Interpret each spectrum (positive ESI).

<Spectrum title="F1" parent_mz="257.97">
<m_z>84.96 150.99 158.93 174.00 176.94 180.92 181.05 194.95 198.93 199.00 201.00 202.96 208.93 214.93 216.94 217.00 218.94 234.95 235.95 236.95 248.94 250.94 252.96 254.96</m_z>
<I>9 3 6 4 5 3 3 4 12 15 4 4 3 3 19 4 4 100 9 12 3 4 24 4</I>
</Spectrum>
Reads as inorganic or metal-containing ion. This scan alone may not settle the call. tR 12.5 min.

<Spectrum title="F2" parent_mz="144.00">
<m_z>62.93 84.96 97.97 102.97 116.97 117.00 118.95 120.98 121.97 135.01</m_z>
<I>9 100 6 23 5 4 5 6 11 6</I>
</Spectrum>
Reads as inorganic or metal-containing ion. This scan alone may not settle the call. tR 12.3 min.

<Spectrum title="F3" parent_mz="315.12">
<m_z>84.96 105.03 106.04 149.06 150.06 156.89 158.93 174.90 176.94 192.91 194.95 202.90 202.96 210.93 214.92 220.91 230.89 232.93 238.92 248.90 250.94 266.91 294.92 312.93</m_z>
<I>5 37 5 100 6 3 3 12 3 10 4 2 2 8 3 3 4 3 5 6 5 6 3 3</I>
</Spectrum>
Ion formula probably C18H19O5+. This scan alone may not settle the call. tR 12.5 min.

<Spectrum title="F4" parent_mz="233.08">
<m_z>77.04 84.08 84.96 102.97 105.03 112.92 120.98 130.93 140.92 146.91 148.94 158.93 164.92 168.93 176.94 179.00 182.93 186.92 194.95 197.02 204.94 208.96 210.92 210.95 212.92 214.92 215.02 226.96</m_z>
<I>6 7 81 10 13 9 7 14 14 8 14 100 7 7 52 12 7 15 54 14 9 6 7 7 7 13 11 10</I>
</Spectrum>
Reads as inorganic or metal-containing ion. This scan alone may not settle the call. tR 12.3 min.

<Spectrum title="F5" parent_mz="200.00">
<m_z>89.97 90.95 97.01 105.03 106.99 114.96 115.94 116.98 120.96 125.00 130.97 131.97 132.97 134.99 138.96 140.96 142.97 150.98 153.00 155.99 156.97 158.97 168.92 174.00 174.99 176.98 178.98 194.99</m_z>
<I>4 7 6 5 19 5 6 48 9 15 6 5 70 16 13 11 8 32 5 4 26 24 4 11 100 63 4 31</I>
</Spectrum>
Reads as inorganic or metal-containing ion. This scan alone may not settle the call. tR 12.5 min.

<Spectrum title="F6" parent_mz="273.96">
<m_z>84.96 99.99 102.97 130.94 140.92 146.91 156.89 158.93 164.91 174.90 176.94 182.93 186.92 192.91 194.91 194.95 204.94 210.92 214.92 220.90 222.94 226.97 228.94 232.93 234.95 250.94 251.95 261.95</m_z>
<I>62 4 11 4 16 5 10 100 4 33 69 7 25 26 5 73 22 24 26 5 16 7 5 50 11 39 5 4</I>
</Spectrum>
Reads as inorganic or metal-containing ion. This scan alone may not settle the call. tR 12.3 min.

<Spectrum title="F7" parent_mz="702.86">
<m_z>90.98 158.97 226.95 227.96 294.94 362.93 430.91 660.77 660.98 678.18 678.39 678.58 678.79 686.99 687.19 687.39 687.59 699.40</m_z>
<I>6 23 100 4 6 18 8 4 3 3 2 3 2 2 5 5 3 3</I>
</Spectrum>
Reads as salt cluster ion (C7H14O21P2Na9+). This scan alone may not settle the call. tR 12.2 min.

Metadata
Acquired on: maXis
Study design: Human fecal metabolomics study related to diabetes, with MZmine processed outputs.
Run type: blank
Method: maXis instrument, LC-MS
Project: SEED Grants B0016 - - Fecal MZmine Outputs ONLY
